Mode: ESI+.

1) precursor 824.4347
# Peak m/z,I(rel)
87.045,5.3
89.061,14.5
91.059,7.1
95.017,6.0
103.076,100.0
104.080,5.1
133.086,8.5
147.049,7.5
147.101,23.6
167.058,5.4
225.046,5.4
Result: Low-mass fragments fit 89.061 C4H9O2+, 87.045 C4H7O2+. Retention time: 10.7 min.

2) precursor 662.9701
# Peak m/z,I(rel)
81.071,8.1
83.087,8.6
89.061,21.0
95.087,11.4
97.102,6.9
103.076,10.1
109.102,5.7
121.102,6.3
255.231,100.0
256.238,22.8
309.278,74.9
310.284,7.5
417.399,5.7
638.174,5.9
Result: Low-mass fragments fit 121.102 C9H13+, 109.102 C8H13+, 97.102 C7H13+, 95.087 C7H11+, 89.061 C4H9O2+, 83.087 C6H11+, 81.071 C6H9+. Often a marker: 89.061 (polyethylene glycol unit); isomers are possible. Retention time: 10.9 min.

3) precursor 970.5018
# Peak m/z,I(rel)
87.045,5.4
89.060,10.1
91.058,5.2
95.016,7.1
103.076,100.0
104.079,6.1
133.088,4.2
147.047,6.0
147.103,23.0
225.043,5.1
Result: Low-mass fragments fit 89.060 C4H9O2+, 87.045 C4H7O2+. Retention time: 10.6 min.

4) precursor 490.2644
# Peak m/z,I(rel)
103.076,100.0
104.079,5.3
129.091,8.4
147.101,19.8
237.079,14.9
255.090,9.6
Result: Candidate ion formulas, none certain: C27H40NO5S+ (score 0.10, explains 92%). Retention time: 6.2 min.

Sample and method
Species: Homo sapiens
MS platform: Q Exactive
Study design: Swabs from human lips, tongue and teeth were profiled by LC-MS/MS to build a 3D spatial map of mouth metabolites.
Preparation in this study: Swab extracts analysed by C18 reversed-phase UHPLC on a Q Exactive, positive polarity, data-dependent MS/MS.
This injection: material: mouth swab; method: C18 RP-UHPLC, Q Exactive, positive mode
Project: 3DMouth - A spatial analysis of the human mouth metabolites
